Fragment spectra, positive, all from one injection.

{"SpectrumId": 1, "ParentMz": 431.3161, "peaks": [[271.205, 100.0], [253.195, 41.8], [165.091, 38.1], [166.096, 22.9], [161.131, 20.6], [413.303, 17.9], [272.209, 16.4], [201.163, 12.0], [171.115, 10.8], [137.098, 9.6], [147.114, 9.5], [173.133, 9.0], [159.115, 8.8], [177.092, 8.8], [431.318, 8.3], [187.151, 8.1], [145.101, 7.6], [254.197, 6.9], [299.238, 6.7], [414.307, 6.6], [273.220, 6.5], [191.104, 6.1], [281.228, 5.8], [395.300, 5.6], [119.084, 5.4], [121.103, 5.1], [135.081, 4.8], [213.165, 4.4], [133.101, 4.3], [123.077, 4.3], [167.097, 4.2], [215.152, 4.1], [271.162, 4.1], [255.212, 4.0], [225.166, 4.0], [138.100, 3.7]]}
Composition C27H43O4+; not identified further. A better scan would help confirm this. Estimated probability 0.93. Retention time: 9.7 min.
Assigned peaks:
- 431.318 precursor
- 413.303 C27H41O3+ (H2O lost)
- 273.220 C19H29O+ (C8H14O3 lost)
- 271.205 C19H27O+ (C8H16O3 lost)
- 253.195 C19H25+ (C8H18O4 lost)
- 201.163 C15H21+
- 165.091 C10H13O2+
- 161.131 C12H17+
- 145.101 C11H13+
- 133.101 C10H13+
- 119.084 C9H11+

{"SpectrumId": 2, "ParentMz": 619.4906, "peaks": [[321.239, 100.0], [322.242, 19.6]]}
Best ion formula, uncertain: C36H68NaO6+. Estimated probability 0.82. Retention time: 9.4 min.
Assigned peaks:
- 321.239 C18H34NaO3+

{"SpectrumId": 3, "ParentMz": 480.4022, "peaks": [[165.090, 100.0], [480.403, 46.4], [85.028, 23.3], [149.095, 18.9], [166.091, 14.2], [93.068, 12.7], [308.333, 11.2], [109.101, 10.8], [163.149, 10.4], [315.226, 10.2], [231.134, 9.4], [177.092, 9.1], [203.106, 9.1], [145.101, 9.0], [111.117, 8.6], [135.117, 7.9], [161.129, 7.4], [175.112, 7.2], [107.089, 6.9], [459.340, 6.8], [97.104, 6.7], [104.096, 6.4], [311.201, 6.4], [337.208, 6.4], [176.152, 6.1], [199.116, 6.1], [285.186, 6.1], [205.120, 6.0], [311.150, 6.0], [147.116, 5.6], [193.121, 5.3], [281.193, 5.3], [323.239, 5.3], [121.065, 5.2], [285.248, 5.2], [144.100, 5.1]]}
Low-mass fragments fit 145.101 C11H13+, 135.117 C10H15+, 121.065 C8H9O+, 111.117 C8H15+, 109.101 C8H13+, 85.028 C4H5O2+. Formula: undetermined. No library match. Retention time: 9.3 min.

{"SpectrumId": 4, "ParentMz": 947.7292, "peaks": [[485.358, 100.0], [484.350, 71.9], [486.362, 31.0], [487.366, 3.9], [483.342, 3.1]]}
Best ion formula, uncertain: C58H100NaO8+. Another ion of the same compound would help confirm this. Estimated probability 0.60. Retention time: 9.6 min.
Assigned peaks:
- 485.358 C29H50NaO4+
- 484.350 C29H49NaO4+•

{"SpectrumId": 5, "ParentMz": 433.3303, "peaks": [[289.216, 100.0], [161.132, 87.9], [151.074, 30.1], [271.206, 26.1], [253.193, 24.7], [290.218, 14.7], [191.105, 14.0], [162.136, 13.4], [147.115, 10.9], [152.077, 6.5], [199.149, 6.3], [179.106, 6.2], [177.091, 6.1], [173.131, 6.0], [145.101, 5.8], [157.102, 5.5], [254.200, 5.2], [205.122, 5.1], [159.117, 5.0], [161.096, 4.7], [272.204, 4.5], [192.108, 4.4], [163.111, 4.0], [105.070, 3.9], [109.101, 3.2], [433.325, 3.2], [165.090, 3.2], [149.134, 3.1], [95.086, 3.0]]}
Likely Chlorogenin, CC1CCC2(OC1)OC1CC3C4CC(O)C5CC(O)CCC5(C)C4CCC3(C)C1C2C or a close isomer (C27H44O4, [M+H]+). Estimated probability 0.86. Retention time: 9.2 min.
Assigned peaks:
- 433.325 precursor
- 289.216 C19H29O2+ (C8H16O2 lost)
- 271.206 C19H27O+ (C8H18O3 lost)
- 205.122 C13H17O2+
- 191.105 C12H15O2+
- 179.106 C11H15O2+
- 177.091 C11H13O2+
- 173.131 C13H17+
- 161.132 C12H17+
- 161.096 C11H13O+
- 159.117 C12H15+
- 151.074 C9H11O2+
- 145.101 C11H13+
Candidates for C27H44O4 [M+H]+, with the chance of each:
- Gitogenin, CC1CCC2(OC1)OC1CC3C4CCC5CC(O)C(O)CC5(C)C4CCC3(C)C1C2C 0.30
- 5beta-spirostan-1beta,3alpha-diol, CC1CCC2(OC1)OC1CC3C4CCC5CC(O)CC(O)C5(C)C4CCC3(C)C1C2C 0.09
- Digalogenin, CC1CCC2(OC1)OC1C(O)C3C4CCC5CC(O)CCC5(C)C4CCC3(C)C1C2C 0.08
- CC1CCC2(OC1)OC1CC3C4CCC5C(O)C(O)CCC5(C)C4CCC3(C)C1C2C 0.07
- Chlorogenin, CC1CCC2(OC1)OC1CC3C4CC(O)C5CC(O)CCC5(C)C4CCC3(C)C1C2C 0.06
- other 0.40

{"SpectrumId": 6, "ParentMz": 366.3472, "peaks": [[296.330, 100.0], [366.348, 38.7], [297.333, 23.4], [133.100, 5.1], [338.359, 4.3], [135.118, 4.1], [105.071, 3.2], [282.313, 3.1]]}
Low-mass fragments fit 133.100 C10H13+. Ranked ion formulas (unconfirmed): C22H44N3O+ (score 0.13, explains 32%). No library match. Retention time: 9.3 min.

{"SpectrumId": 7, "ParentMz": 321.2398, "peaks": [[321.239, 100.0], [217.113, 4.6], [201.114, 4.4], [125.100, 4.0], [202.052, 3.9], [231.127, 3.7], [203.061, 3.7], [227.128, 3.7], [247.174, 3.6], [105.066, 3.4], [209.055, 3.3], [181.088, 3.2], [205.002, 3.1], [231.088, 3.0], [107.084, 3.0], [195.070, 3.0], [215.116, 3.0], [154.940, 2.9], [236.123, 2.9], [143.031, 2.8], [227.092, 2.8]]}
Composition C18H34NaO3+; not identified further. Another ion of the same compound would help confirm this. Retention time: 9.4 min.

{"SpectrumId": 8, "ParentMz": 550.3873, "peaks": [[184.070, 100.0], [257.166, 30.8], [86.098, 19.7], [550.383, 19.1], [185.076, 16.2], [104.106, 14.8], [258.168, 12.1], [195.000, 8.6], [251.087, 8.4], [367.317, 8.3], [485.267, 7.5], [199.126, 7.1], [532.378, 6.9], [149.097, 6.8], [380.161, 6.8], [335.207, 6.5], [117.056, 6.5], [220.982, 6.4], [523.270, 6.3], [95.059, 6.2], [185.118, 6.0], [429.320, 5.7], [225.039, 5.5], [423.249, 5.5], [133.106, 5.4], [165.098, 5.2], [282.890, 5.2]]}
Composition C28H57NO7P+; not identified further. Retention time: 9.1 min.

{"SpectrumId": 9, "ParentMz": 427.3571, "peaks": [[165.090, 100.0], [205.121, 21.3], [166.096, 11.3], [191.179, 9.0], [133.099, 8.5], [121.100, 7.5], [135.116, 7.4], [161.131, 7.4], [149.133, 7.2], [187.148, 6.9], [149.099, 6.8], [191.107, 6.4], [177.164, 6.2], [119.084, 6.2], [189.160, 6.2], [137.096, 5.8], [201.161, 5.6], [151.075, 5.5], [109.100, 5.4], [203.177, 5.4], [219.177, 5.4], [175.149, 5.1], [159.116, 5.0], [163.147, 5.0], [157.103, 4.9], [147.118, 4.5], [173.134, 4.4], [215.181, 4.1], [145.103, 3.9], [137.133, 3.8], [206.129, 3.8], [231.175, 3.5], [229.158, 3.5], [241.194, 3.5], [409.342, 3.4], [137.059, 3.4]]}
Best ion formula, uncertain: C29H47O2+. Estimated probability 0.75. Retention time: 9.2 min.
Assigned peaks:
- 205.121 C13H17O2+
- 191.179 C14H23+
- 191.107 C12H15O2+
- 187.148 C14H19+
- 177.164 C13H21+
- 165.090 C10H13O2+
- 161.131 C12H17+
- 159.116 C12H15+
- 151.075 C9H11O2+
- 137.096 C9H13O+
- 135.116 C10H15+
- 121.100 C9H13+
- 119.084 C9H11+
- 109.100 C8H13+
Candidates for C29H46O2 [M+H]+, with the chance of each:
- CC(C)=CCCC(C)=CCCC(C)CCCC1(C)CCc2c(C)c(O)c(C)c(C)c2O1 0.45
- CC(C)=CCCC(C)=CCCC(C)=CCCC(C)CCc1c(C)c(O)c(C)c(C)c1O 0.04
- other 0.51

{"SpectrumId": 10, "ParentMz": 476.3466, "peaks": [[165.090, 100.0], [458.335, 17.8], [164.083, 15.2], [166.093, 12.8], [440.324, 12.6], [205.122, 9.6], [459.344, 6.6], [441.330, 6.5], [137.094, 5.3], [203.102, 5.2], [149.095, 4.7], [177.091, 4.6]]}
Neutral losses: H2O to 458.335, 2 H2O to 440.324. Formula: undetermined. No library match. Retention time: 9.1 min.

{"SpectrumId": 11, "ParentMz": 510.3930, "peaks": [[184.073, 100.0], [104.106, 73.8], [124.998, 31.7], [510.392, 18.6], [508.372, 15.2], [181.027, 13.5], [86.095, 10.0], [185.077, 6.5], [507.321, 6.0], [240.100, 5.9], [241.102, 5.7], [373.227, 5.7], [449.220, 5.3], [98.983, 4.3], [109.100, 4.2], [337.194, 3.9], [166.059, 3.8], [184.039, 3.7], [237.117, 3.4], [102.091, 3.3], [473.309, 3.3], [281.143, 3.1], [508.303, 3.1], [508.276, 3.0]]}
Probably LPC O-18:0, C26H56NO6P, as [M+H]+. Estimated probability 0.74. Retention time: 9.3 min.
Assigned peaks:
- 510.392 precursor
- 184.073 C5H15NO4P+
- 109.100 C8H13+
- 104.106 C5H14NO+
- 98.983 H4O4P+
- 86.095 C5H12N+

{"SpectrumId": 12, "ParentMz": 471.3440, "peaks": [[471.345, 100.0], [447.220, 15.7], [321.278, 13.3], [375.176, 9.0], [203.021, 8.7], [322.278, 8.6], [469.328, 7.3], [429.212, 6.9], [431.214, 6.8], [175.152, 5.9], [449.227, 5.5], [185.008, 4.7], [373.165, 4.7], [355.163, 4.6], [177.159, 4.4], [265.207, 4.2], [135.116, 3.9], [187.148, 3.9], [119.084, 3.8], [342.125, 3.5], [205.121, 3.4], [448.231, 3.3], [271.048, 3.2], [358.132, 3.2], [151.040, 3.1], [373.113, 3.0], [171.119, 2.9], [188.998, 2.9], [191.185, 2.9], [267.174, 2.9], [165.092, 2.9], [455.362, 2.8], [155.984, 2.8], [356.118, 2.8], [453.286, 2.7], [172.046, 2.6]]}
Composition C28H48NaO4+; not identified further. Another ion of the same compound would help confirm this. Retention time: 9.2 min.

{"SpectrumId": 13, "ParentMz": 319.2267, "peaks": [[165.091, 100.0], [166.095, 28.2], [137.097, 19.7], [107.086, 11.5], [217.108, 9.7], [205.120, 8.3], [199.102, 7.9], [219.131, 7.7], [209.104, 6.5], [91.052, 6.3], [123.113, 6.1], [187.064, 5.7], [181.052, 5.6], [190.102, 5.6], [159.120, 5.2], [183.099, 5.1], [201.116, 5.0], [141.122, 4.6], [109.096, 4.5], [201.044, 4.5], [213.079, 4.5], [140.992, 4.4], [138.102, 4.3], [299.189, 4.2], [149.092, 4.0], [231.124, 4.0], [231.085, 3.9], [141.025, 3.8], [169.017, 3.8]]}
C20H31O3+; most likely C20H30O3 as [M+H]+. No structure assigned. A better scan would help confirm this. Estimated probability 0.85. Retention time: 9.5 min.
Assigned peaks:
- 165.091 C10H13O2+ (C10H18O lost)
- 107.086 C8H11+
Candidates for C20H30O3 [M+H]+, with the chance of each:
- CC(=O)C(C)CCCC1(C)CCc2c(C)c(O)c(C)c(C)c2O1 0.36
- Cc1c(C)c2c(c(C)c1O)CCC(C)(CC1CC(C)CCO1)O2 0.05
- other 0.59

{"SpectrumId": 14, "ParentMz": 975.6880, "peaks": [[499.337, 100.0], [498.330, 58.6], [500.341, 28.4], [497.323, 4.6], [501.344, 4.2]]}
Best ion formula, uncertain: C58H96NaO10+. Estimated probability 0.77. Retention time: 9.2 min.
Assigned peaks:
- 499.337 C29H48NaO5+
- 498.330 C29H47NaO5+•

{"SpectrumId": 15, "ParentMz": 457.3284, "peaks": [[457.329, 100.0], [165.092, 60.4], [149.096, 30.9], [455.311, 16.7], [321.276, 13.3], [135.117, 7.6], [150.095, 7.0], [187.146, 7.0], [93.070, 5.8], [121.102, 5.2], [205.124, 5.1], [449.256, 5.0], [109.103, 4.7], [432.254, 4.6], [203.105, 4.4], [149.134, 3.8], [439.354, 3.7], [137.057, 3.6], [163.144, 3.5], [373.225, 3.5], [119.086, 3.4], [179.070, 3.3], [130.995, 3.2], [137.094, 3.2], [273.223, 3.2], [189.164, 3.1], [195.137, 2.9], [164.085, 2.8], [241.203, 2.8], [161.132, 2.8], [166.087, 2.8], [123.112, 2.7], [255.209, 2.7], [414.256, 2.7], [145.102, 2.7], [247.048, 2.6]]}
Low-mass fragments fit 149.096 C10H13O+, 135.117 C10H15+, 119.086 C9H11+, 93.070 C7H9+. Formula: undetermined. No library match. Retention time: 9.3 min.

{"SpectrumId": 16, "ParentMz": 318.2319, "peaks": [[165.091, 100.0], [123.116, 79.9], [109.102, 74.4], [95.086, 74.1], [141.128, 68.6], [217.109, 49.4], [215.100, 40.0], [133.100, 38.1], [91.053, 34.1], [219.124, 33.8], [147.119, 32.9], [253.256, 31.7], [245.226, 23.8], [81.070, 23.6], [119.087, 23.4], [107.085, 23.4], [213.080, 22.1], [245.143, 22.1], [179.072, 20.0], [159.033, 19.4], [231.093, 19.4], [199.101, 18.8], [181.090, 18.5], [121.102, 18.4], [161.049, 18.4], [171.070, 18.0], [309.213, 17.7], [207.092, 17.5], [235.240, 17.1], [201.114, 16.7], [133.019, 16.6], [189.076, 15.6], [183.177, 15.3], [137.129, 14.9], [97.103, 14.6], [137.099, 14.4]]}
Low-mass fragments fit 107.085 C8H11+, 81.070 C6H9+. Formula: undetermined. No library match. Retention time: 9.4 min.

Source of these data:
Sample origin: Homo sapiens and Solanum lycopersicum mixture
Mass spectrometer: maXis
Preparation in this study: Extraction in 70/30 MeOH/water, Oasis HLB SPE, resuspension with amitriptyline internal standard. UHPLC on Kinetex C18 or C18 polar columns, Maxis II qTOF, positive mode, triplicate injections.
Sample: serum percent: 0; material: mixture of human serum (NIST SRM 1950), human fecal extracts and tomato seedling extract; extract: 70/30 methanol/water, SPE Oasis HLB
Data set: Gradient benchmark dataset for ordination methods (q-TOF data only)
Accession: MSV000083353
